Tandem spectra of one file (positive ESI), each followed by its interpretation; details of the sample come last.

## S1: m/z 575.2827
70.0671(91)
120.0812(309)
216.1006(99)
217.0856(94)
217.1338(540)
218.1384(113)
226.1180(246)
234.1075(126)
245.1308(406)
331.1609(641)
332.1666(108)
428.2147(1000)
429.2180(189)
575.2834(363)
Likely NC(=O)CCC(NC(=O)C1CCCN1C(=O)C1CCCN1C(=O)C(N)Cc1ccccc1)C(=O)NC(CO)C(=O)O or a close isomer (C27H38N6O8, [M+H]+). Likely class: Polypeptides. Retention 167 s.
Peak formulas, by exact mass: 120.0812 = C8H10N+ | 217.0856 = C13H13O3+ | 217.1338 = C13H17N2O+ | 226.1180 = C10H16N3O3+ | 331.1609 = C13H23N4O6+ | 428.2147 = C18H30N5O7+ | 575.2834 = precursor
Possible structures for C27H38N6O8 [M+H]+ (probability): 76% NC(=O)CCC(NC(=O)C1CCCN1C(=O)C1CCCN1C(=O)C(N)Cc1ccccc1)C(=O)NC(CO)C(=O)O | 24% something else

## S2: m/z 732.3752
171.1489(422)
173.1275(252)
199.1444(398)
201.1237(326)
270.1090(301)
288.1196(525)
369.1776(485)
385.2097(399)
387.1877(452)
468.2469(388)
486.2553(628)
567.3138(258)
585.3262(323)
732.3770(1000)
C31H54N7O13+; most likely C31H53N7O13 as [M+H]+. No structure assigned. Retention 169 s.
Peak formulas, by exact mass: 171.1489 = C9H19N2O+ | 199.1444 = C10H19N2O2+ | 201.1237 = C9H17N2O3+ | 369.1776 = C16H25N4O6+ | 387.1877 = C16H27N4O7+ | 732.3770 = precursor
Possible structures for C31H53N7O13 [M+H]+ (probability): 17% CC(C)C(N)C(=O)NC(C(=O)NCC(=O)NC(CCC(=O)O)C(=O)NC(C(=O)NC(C(=O)NC(CCC(=O)O)C(=O)O)C(C)C)C(C)O)C(C)C (in silico) | 83% something else

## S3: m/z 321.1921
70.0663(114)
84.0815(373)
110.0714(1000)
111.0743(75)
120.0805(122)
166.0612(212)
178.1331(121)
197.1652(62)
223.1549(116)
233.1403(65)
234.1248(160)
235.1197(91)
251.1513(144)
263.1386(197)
Small ions: 120.0805 C8H10N+, 110.0714 C5H8N3+. Commonly read as 110.0714 (histidine immonium), though other structures fit. Retention 173 s.

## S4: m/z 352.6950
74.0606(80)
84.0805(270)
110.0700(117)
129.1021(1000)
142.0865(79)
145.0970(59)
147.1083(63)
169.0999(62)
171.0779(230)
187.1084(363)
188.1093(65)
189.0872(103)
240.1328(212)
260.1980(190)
Small ions: 145.0970 C6H13N2O2+, 142.0865 C7H12NO2+, 129.1021 C6H13N2O+, 84.0805 C5H10N+, 74.0606 C3H8NO+. Commonly read as 84.0805 (lysine or pipecolate immonium), though other structures fit. Retention 176 s.

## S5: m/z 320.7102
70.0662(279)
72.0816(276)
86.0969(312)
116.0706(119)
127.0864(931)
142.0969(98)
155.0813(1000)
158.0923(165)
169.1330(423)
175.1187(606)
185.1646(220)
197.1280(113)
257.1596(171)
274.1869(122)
Small ions: 116.0706 C5H10NO2+, 86.0969 C5H12N+. Commonly read as 86.0969 (leucine or isoleucine immonium), though other structures fit. Retention 181 s.

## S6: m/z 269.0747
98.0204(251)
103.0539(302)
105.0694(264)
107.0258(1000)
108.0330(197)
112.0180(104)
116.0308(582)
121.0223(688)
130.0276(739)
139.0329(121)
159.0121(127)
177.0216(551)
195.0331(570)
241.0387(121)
Small ions: 103.0539 C8H7+. Retention 183 s.

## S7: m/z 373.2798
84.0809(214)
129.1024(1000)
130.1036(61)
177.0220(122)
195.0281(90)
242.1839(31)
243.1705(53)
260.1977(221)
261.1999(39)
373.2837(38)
[M+H]+ of C18H36N4O4; a weak lead is Lys-Ile-Leu, CCC(C)C(NC(=O)C(N)CCCCN)C(=O)NC(CC(C)C)C(=O)O or something close to it. Likely class: Polypeptides. Retention 187 s.
Peak formulas, by exact mass: 84.0809 = C5H10N+ | 129.1024 = C6H13N2O+ | 243.1705 = C12H23N2O3+ | 260.1977 = C12H26N3O3+ | 373.2837 = precursor

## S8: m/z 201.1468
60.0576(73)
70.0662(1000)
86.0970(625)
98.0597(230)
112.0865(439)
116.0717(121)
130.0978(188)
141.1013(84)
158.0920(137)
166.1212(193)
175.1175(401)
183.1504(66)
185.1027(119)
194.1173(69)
Small ions: 158.0920 C6H12N3O2+, 130.0978 C5H12N3O+, 112.0865 C5H10N3+. Retention 189 s.

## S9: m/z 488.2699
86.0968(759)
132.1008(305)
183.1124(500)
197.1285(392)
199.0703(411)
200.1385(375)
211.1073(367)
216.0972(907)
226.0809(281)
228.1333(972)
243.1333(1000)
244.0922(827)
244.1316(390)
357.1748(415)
C21H38N5O8+; most likely C21H37N5O8 as [M+H]+. No structure assigned. Retention 190 s.
Peak formulas, by exact mass: 86.0968 = C5H12N+ | 183.1124 = C9H15N2O2+ | 197.1285 = C10H17N2O2+ | 199.0703 = C6H9N5O3+• | 200.1385 = C9H18N3O2+ | 211.1073 = C10H15N2O3+ | 216.0972 = C8H14N3O4+ | 243.1333 = C11H19N2O4+ | 244.0922 = C9H14N3O5+

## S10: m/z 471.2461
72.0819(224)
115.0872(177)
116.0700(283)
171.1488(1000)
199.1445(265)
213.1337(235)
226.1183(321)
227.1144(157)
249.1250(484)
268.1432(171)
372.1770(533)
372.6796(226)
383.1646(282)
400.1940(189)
Tentative composition C21H35N4O8+. Another ion of the same compound would help confirm this. Retention 190 s.
Peak formulas, by exact mass: 115.0872 = C5H11N2O+ | 116.0700 = C5H10NO2+ | 171.1488 = C9H19N2O+ | 199.1445 = C10H19N2O2+ | 213.1337 = C9H17N4O2+ | 226.1183 = C10H16N3O3+ | 227.1144 = C9H15N4O3+ | 372.1770 = C16H26N3O7+ (loss of C5H9NO) | 400.1940 = C17H28N4O7+•

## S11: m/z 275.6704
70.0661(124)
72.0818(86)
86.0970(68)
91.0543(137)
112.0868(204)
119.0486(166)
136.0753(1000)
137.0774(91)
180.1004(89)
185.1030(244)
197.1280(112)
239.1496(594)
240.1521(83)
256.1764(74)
Unassigned. Retention 191 s.

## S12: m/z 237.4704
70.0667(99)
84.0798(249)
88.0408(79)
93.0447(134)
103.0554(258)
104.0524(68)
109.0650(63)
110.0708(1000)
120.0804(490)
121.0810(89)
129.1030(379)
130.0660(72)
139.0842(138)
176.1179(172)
No annotation. Retention 193 s.

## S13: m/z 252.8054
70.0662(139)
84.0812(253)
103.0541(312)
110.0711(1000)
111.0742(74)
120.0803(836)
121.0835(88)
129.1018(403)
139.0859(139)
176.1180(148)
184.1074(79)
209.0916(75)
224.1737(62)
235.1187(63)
Unknown. Retention 193 s.

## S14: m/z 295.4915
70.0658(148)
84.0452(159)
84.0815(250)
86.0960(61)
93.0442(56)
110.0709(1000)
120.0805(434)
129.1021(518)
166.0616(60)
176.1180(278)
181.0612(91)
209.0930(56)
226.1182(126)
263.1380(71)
Small ions: 86.0960 C5H12N+. Retention 194 s.

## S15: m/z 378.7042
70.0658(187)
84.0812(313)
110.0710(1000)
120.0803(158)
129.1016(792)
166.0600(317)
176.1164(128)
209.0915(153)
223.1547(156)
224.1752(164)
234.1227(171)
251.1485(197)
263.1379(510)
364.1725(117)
Small ions: 120.0803 C8H10N+, 110.0710 C5H8N3+, 84.0812 C5H10N+. Commonly read as 120.0803 (phenylalanine immonium), 110.0710 (histidine immonium), 84.0812 (lysine or pipecolate immonium), though other structures fit. Retention 194 s.

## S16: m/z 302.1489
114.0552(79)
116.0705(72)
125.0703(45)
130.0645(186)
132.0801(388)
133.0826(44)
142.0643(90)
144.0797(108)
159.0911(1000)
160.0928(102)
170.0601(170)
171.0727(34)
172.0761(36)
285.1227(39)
Likely trp-pro, NC(Cc1c[nH]c2ccccc12)C(=O)N1CCCC1C(=O)O or a close isomer (C16H19N3O3, [M+H]+). Retention 197 s.
Peak formulas, by exact mass: 114.0552 = C5H8NO2+ | 116.0705 = C5H10NO2+ | 125.0703 = C6H9N2O+ | 130.0645 = C9H8N+ | 132.0801 = C9H10N+ | 142.0643 = C10H8N+ | 159.0911 = C10H11N2+ | 170.0601 = C11H8NO+
Possible structures for C16H19N3O3 [M+H]+ (probability): 85% trp-pro, NC(Cc1c[nH]c2ccccc12)C(=O)N1CCCC1C(=O)O | 15% something else

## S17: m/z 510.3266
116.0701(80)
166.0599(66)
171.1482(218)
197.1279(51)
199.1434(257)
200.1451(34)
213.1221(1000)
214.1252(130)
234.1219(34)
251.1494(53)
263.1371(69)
Likely CC(C)C(N)C(=O)NC(C(=O)NC(C(=O)N1CCCC1C(=O)N1CCCC1C(=O)O)C(C)C)C(C)C or a close isomer (C25H43N5O6, [M+H]+). Likely class: Polypeptides. Retention 198 s.
Peak formulas, by exact mass: 116.0701 = C5H10NO2+ | 197.1279 = C10H17N2O2+ | 199.1434 = C10H19N2O2+ | 213.1221 = C8H15N5O2+•
Possible structures for C25H43N5O6 [M+H]+ (probability): 77% CC(C)C(N)C(=O)NC(C(=O)NC(C(=O)N1CCCC1C(=O)N1CCCC1C(=O)O)C(C)C)C(C)C | 23% something else

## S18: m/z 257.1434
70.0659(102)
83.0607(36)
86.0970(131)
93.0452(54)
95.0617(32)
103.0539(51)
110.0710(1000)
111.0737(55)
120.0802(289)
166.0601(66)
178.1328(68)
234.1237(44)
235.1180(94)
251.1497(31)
Small ions: 110.0710 C5H8N3+, 93.0452 C5H5N2+, 86.0970 C5H12N+. Commonly read as 110.0710 (histidine immonium), though other structures fit. Retention 199 s.

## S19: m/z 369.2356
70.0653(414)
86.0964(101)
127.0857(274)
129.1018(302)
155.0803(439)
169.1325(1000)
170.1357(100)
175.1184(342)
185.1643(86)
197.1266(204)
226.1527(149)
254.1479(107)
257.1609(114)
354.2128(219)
Small ions: 129.1018 C6H13N2O+, 86.0964 C5H12N+, 70.0653 C4H8N+. Commonly read as 70.0653 (proline immonium), though other structures fit. Retention 201 s.

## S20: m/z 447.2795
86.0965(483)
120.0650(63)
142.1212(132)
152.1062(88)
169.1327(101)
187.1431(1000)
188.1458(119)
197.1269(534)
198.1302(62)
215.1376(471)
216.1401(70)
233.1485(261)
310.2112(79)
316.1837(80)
Composition C20H39N4O7+; not identified further. This scan alone may not settle the call. Retention 202 s.

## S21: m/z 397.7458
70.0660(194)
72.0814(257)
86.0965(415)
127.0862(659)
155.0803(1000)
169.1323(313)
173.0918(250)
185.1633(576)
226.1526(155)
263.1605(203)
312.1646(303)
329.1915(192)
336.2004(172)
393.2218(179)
Small ions: 173.0918 C7H13N2O3+, 86.0965 C5H12N+. Commonly read as 86.0965 (leucine or isoleucine immonium), though other structures fit. Retention 204 s.

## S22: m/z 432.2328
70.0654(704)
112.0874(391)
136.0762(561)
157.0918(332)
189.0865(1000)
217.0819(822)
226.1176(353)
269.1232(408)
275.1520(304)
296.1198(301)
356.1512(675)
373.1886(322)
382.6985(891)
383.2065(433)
Small ions: 136.0762 C8H10NO+, 112.0874 C5H10N3+, 70.0654 C4H8N+. Commonly read as 136.0762 (tyrosine immonium), 70.0654 (proline immonium), though other structures fit. Retention 205 s.

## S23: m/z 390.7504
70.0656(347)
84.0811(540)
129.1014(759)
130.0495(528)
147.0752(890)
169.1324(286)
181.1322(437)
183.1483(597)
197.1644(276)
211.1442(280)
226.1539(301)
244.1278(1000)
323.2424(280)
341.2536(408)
Small ions: 130.0495 C5H8NO3+, 84.0811 C5H10N+, 70.0656 C4H8N+. Commonly read as 84.0811 (lysine or pipecolate immonium), 70.0656 (proline immonium), though other structures fit. Retention 206 s.

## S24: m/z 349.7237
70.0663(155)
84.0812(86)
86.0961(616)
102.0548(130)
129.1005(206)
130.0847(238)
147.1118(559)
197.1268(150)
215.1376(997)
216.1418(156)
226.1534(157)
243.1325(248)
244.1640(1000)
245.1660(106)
Small ions: 102.0548 C4H8NO2+, 86.0961 C5H12N+, 84.0812 C5H10N+. Commonly read as 86.0961 (leucine or isoleucine immonium), though other structures fit. Retention 208 s.

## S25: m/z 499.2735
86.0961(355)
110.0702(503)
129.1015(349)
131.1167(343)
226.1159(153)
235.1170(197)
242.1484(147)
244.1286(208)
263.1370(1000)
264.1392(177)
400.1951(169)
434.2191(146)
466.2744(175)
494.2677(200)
Small ions: 86.0961 C5H12N+. Commonly read as 86.0961 (leucine or isoleucine immonium), though other structures fit. Retention 209 s.

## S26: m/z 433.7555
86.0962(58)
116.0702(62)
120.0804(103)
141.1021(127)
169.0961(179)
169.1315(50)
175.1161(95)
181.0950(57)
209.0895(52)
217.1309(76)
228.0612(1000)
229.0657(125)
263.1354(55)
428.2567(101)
Small ions: 141.1021 C7H13N2O+, 120.0804 C8H10N+, 116.0702 C5H10NO2+, 86.0962 C5H12N+. Retention 210 s.

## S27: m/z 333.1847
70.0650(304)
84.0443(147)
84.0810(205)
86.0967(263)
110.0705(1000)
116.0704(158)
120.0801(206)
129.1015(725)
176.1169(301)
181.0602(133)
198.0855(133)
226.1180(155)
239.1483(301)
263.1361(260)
Small ions: 116.0704 C5H10NO2+, 86.0967 C5H12N+, 84.0810 C5H10N+, 84.0443 C4H6NO+, 70.0650 C4H8N+. Commonly read as 86.0967 (leucine or isoleucine immonium), 84.0810 (lysine or pipecolate immonium), 70.0650 (proline immonium), though other structures fit. Retention 210 s.

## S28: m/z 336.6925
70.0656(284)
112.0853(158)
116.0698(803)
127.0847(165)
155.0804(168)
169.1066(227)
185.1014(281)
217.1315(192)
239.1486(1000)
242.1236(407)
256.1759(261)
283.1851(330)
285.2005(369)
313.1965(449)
Small ions: 70.0656 C4H8N+. Commonly read as 70.0656 (proline immonium), though other structures fit. Retention 211 s.

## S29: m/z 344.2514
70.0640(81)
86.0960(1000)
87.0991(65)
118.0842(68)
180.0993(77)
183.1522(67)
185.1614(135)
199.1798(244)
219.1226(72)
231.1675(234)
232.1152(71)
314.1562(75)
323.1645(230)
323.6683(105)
Small ions: 86.0960 C5H12N+. Commonly read as 86.0960 (leucine or isoleucine immonium), though other structures fit. Retention 216 s.

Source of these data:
Source given for the study: food fermentation metagenome
Mass spectrometer: maXis
Preparation in this study: Standard ethanol extraction; C18 reversed-phase UHPLC on a Bruker maXis Impact, positive polarity LC-MS/MS.
Food category: Cheese_goat_soft_bloomy
Extract: ethanol
Material: bloomy cheese
Method: C18 RP-UHPLC, positive, maXis Impact
Dataset: GFOP - Food - Plate7 cheese
